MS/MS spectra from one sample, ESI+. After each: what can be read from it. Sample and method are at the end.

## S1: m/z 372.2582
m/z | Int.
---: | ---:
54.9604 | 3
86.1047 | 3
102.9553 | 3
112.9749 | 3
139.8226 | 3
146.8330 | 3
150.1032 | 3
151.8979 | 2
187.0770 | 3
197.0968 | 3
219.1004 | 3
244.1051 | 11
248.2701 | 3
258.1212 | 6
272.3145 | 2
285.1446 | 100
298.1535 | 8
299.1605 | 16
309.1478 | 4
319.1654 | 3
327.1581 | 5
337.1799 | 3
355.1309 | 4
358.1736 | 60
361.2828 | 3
Composition C16H38NO8+; not identified further. A better scan would help confirm this. Retention time: 145 s.

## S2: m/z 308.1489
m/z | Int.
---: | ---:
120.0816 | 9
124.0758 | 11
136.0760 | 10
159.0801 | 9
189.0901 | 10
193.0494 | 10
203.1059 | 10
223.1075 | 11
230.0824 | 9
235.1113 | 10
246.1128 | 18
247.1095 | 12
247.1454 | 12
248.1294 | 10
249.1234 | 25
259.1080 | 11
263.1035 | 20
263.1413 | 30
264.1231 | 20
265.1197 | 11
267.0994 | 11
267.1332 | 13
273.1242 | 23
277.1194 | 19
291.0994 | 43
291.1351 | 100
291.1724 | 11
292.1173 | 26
Ion formula probably C16H22NO5+. This spectrum alone may not be enough to confirm it. Some main peaks are unassigned, so the spectrum may be mixed. Retention time: 151 s.

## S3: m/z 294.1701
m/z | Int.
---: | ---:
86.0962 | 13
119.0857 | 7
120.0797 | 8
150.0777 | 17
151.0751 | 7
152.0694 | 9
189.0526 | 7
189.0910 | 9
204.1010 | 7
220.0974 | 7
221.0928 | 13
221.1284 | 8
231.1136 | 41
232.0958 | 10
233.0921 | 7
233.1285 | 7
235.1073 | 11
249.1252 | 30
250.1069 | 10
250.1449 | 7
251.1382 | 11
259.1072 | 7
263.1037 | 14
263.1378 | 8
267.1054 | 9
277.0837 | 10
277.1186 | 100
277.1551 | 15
Likely metal adduct ion. A better scan would help confirm this. Retention time: 153 s.

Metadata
Source given for the study: environmental samples
Acquired on: Q Exactive
Preparation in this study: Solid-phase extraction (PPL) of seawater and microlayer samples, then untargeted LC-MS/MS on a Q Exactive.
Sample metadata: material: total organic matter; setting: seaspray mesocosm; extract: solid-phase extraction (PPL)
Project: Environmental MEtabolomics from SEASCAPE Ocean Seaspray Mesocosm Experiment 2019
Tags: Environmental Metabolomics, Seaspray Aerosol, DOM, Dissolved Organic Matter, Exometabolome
